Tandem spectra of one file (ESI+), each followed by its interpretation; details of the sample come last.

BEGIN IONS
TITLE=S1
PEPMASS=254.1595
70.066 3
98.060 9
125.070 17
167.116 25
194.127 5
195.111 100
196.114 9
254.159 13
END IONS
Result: [M+H]+ of C11H19N5O2; a weak lead is Verpacamide A, NC(N)=NCCCC1NC(=O)C2CCCN2C1=O or something close to it. Observed at 0.5 min.
Possible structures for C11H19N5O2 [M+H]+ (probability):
Verpacamide A, NC(N)=NCCCC1NC(=O)C2CCCN2C1=O 0.59
something else 0.41
Peak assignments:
98.060: C5H8NO+
125.070: C6H9N2O+
194.127: C10H16N3O+ loss of CH4N2O
254.159: C11H20N5O2+ (precursor)

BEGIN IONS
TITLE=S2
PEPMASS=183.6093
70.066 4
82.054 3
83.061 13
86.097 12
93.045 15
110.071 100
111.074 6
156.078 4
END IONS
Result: No formula scored well. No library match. Observed at 0.6 min.

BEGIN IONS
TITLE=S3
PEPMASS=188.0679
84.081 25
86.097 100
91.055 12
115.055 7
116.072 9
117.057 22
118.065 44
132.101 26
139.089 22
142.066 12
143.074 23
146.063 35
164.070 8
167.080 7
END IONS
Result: Best ion formula, uncertain: C9H11NNaO2+. This scan alone may not settle the call. Much of the strong signal is not assigned to this ion. Observed at 0.6 min.

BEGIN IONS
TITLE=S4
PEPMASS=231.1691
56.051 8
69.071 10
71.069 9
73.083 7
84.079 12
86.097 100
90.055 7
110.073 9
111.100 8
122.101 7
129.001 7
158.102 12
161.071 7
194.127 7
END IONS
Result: Likely formula C11H22N2O3 ([M+H]+, ion C11H23N2O3+). Observed at 0.7 min.
Peak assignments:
56.051: C3H6N+
69.071: C5H9+
84.079: C5H10N+
86.097: C5H12N+
90.055: C3H8NO2+

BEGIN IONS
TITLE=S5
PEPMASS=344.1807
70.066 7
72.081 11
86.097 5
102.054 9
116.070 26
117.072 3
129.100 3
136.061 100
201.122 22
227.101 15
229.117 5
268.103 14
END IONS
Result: Likely formula C15H25N3O6 ([M+H]+, ion C15H26N3O6+). This scan alone may not settle the call. Observed at 0.7 min.
Possible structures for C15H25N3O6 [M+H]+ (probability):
Glu-Val-Pro, CC(C)C(NC(=O)C(N)CCC(=O)O)C(=O)N1CCCC1C(=O)O 0.38
Val-Glu-Pro, CC(C)C(N)C(=O)NC(CCC(=O)O)C(=O)N1CCCC1C(=O)O 0.03
something else 0.59
Peak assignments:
70.066: C4H8N+
72.081: C4H10N+
86.097: C5H12N+
102.054: C4H8NO2+
116.070: C5H10NO2+
136.061: C4H10NO4+
201.122: C9H17N2O3+
227.101: C10H15N2O4+
229.117: C10H17N2O4+

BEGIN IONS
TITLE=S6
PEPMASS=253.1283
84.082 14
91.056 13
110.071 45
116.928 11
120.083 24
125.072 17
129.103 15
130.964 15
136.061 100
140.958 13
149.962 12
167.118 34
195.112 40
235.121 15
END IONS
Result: Formula candidates: C11H17N4O3+ 0.77. The first would be C11H16N4O3 as [M+H]+. If C11H17N4O3+: assigned ions: 235.121 C11H15N4O2+, 195.112 C10H15N2O2+, 167.118 C9H15N2O+, 129.103 C6H13N2O+, 125.072 C6H9N2O+, 110.071 C5H8N3+, 91.056 C7H7+, 84.082 C5H10N+. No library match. Observed at 0.8 min.

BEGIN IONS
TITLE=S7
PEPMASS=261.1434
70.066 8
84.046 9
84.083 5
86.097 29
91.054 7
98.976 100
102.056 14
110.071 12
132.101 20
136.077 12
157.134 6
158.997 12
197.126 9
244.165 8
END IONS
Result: Best ion formula, uncertain: C11H21N2O5+. Much of the strong signal is not assigned to this ion. Observed at 0.9 min.

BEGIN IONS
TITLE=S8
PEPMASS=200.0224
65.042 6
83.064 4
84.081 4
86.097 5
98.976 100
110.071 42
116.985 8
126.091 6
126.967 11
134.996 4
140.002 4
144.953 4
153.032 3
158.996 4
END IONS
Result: Reads as inorganic or metal-containing ion. This scan alone may not settle the call. Observed at 0.9 min.

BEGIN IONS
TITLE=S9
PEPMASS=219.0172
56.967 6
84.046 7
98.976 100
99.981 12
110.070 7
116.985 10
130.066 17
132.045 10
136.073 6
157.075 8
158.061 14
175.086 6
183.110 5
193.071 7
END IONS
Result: Reads as inorganic or metal-containing ion. This scan alone may not settle the call. Observed at 0.9 min.

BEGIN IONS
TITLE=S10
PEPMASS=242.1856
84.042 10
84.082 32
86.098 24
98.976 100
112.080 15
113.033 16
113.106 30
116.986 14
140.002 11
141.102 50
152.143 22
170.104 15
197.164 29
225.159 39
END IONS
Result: Mass differences fit NH3 to 225.159, CH3NO to 197.164. By mass alone: 113.106 C6H13N2+, 113.033 C4H5N2O2+, 86.098 C5H12N+, 84.082 C5H10N+. No formula scored well. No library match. Observed at 1.0 min.

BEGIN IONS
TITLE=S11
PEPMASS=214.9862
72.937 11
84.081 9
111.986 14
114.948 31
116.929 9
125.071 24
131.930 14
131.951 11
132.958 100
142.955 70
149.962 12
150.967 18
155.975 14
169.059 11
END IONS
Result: Reads as inorganic or metal-containing ion. Observed at 1.0 min.

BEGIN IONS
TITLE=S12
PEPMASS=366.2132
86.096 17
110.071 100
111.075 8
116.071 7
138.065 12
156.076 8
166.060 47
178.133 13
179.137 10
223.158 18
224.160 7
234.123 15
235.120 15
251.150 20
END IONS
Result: Likely formula C17H27N5O4 ([M+H]+, ion C17H28N5O4+). This scan alone may not settle the call. Observed at 1.1 min.
Possible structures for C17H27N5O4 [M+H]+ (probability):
CC(C)CC(N)C(=O)NC(Cc1cnc[nH]1)C(=O)N1CCCC1C(=O)O 0.42
CCC(C)C(N)C(=O)NC(Cc1cnc[nH]1)C(=O)N1CCCC1C(=O)O 0.10
something else 0.48
Peak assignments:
86.096: C5H12N+
110.071: C5H8N3+
116.071: C5H10NO2+
138.065: C6H8N3O+
156.076: C6H10N3O2+
166.060: C7H8N3O2+
178.133: C10H16N3+
234.123: C12H16N3O2+
251.150: C12H19N4O2+

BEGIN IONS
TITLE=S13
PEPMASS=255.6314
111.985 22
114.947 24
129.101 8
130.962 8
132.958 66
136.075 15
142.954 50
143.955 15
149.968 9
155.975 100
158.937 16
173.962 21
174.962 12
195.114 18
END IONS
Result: Reads as inorganic or metal-containing ion. Observed at 1.2 min.

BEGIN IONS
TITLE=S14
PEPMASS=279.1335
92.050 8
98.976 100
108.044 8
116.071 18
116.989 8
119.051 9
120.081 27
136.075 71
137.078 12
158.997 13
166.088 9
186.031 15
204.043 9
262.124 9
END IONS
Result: The ion is C14H19N2O4+. This scan alone may not settle the call. Observed at 1.2 min.
Peak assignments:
92.050: C6H6N+
108.044: C6H6NO+
116.071: C5H10NO2+
120.081: C8H10N+
136.075: C8H10NO+

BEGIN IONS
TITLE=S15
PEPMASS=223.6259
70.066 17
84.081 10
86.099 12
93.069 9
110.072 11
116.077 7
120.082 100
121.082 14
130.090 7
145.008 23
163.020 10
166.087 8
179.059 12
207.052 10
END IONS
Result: No formula scored well. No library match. Observed at 1.2 min.

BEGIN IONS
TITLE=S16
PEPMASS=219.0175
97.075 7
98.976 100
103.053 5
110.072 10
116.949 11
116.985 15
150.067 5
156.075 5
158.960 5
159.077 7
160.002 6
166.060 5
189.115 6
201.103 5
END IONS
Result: Reads as inorganic or metal-containing ion. This scan alone may not settle the call. Observed at 1.6 min.

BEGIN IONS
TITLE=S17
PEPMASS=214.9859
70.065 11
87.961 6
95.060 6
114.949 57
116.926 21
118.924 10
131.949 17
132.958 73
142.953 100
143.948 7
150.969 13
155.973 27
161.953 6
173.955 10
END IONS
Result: Reads as inorganic or metal-containing ion. Observed at 1.6 min.

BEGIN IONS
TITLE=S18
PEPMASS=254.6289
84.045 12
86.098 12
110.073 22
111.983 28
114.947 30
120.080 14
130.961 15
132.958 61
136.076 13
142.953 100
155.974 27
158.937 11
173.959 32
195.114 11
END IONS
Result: Reads as inorganic or metal-containing ion. This scan alone may not settle the call. Observed at 1.8 min.

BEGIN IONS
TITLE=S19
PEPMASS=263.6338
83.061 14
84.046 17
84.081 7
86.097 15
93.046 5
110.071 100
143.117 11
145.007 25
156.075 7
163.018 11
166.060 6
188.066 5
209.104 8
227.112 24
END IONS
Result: No formula scored well. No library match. Observed at 1.8 min.

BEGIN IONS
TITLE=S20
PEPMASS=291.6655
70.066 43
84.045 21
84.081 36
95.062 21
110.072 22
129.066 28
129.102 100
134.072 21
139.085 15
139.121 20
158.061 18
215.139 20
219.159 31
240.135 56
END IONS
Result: By mass alone: 84.081 C5H10N+, 84.045 C4H6NO+, 70.066 C4H8N+. No formula scored well. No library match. Observed at 1.9 min.

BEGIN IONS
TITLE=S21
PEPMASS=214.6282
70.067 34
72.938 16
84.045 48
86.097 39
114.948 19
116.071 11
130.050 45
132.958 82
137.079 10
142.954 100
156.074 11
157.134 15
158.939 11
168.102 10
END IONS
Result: No formula scored well. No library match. Observed at 1.9 min.

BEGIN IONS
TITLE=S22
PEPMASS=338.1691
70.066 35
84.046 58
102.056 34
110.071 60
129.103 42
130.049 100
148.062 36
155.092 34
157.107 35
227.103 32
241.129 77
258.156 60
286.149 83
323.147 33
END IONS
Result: Best ion formula, uncertain: C14H25N3NaO5+. Another ion of the same compound would help confirm this. Observed at 1.9 min.
Peak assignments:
70.066: C4H8N+
84.046: C4H6NO+
102.056: C4H8NO2+
110.071: C5H8N3+
129.103: C6H13N2O+
130.049: C5H8NO3+
148.062: C5H10NO4+
258.156: C13H21N3NaO+ loss of CH4O4

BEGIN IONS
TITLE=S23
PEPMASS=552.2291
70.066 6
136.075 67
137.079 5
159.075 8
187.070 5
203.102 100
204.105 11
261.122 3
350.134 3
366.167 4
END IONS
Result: [M+H]+ of C24H33N5O10; a weak lead is CC(NC(=O)C(N)CC(=O)O)C(=O)NC(Cc1ccc(O)cc1)C(=O)N1CCCC1C(=O)NC(CO)C(=O)O or something close to it. Likely class: Polypeptides. Observed at 2.0 min.
Possible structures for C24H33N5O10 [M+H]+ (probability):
CC(NC(=O)C(N)CC(=O)O)C(=O)NC(Cc1ccc(O)cc1)C(=O)N1CCCC1C(=O)NC(CO)C(=O)O 0.24
NCC(=O)NC(CCC(=O)O)C(=O)NC(Cc1ccc(O)cc1)C(=O)N1CCCC1C(=O)NC(CO)C(=O)O (in silico) 0.03
something else 0.73
Peak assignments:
70.066: C4H8N+
136.075: C8H10NO+
159.075: C6H11N2O3+
187.070: C7H11N2O4+
203.102: C8H15N2O4+

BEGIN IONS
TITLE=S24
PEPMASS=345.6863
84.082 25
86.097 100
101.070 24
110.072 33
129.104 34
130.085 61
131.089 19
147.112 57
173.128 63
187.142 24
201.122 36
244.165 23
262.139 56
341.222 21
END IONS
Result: By mass alone: 101.070 C4H9N2O+, 86.097 C5H12N+, 84.082 C5H10N+. No formula scored well. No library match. Observed at 2.0 min.

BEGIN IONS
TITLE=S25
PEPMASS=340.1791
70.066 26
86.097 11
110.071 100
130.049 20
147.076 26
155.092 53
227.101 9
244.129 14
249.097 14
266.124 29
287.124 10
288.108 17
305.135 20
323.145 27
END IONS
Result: Reads as metal adduct ion. Observed at 2.0 min.

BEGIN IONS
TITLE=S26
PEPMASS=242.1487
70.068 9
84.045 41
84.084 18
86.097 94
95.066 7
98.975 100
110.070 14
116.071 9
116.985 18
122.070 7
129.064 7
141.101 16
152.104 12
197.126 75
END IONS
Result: Likely formula C11H19N3O3 ([M+H]+, ion C11H20N3O3+). Observed at 2.0 min.
Possible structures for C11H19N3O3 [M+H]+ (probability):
CC(C)CC1NC(=O)C(CCC(N)=O)NC1=O 0.51
3-(5-butan-2-yl-3,6-dioxopiperazin-2-yl)propanamide, CCC(C)C1NC(=O)C(CCC(N)=O)NC1=O (in silico) 0.03
something else 0.46
Peak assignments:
84.045: C4H6NO+
86.097: C5H12N+
110.070: C5H8N3+
116.071: C5H10NO2+
122.070: C6H8N3+
129.064: C5H9N2O2+
141.101: C7H13N2O+
152.104: C4H14N3O3+ loss of C7H6
197.126: C10H17N2O2+ loss of CH3NO

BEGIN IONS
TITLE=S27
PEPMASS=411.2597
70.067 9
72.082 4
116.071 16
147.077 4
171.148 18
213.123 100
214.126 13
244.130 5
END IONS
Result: [M+H]+ of C20H34N4O5; probably CC(C)C(N)C(=O)NC(C(=O)N1CCCC1C(=O)N1CCCC1C(=O)O)C(C)C or a near isomer. Likely class: Polypeptides. Observed at 2.1 min.
Possible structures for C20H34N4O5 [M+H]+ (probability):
CC(C)C(N)C(=O)NC(C(=O)N1CCCC1C(=O)N1CCCC1C(=O)O)C(C)C 0.75
something else 0.25
Peak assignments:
72.082: C4H10N+
116.071: C5H10NO2+
171.148: C9H19N2O+
213.123: C10H17N2O3+
244.130: C10H18N3O4+

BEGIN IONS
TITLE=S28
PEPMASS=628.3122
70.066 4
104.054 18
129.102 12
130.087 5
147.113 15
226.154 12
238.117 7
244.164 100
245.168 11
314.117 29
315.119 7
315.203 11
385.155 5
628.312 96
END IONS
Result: Likely formula C27H45N7O8S ([M+H]+, ion C27H46N7O8S+). Observed at 2.1 min.
Possible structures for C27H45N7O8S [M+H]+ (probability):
CSCCC(NC(=O)C(C)NC(=O)C1CCC(=O)N1)C(=O)NC(C)C(=O)N1CCCC1C(=O)NC(CCCCN)C(=O)O (in silico) 0.19
something else 0.81
Peak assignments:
104.054: C4H10NS+
129.102: C6H13N2O+
130.087: C6H12NO2+
147.113: C6H15N2O2+
226.154: C11H20N3O2+
244.164: C11H22N3O3+
315.203: C14H27N4O4+
385.155: C16H25N4O5S+
628.312: C27H46N7O8S+ (precursor)

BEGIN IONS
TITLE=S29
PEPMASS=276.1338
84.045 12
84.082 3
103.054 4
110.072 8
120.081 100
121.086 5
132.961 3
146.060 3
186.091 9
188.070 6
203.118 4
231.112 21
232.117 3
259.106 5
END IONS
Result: [M+H]+ of C14H17N3O3; a weak lead is Cyclo(S-Phe-S-Gln), NC(=O)CCC1NC(=O)C(Cc2ccccc2)NC1=O or something close to it. Likely class: Carboxylic acids and derivatives. Observed at 2.1 min.
Possible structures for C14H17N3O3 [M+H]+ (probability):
Cyclo(S-Phe-S-Gln), NC(=O)CCC1NC(=O)C(Cc2ccccc2)NC1=O 0.63
something else 0.37
Peak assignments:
84.045: C4H6NO+
103.054: C8H7+
110.072: C5H8N3+
120.081: C8H10N+
186.091: C12H12NO+ loss of C2H6N2O2
188.070: C11H10NO2+ loss of C3H8N2O
231.112: C13H15N2O2+ loss of CH3NO
259.106: C14H15N2O3+ loss of NH3

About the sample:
Acquired on: impact
Preparation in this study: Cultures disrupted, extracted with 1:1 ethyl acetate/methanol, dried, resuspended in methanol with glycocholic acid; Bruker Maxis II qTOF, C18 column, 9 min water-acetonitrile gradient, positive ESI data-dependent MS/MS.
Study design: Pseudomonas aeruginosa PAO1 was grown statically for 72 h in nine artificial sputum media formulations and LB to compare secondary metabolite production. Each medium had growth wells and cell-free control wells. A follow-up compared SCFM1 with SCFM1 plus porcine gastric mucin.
Setting: static 24-well plate, 37 C
Medium: LB
Run type: medium control
Time: 72 h
Dataset: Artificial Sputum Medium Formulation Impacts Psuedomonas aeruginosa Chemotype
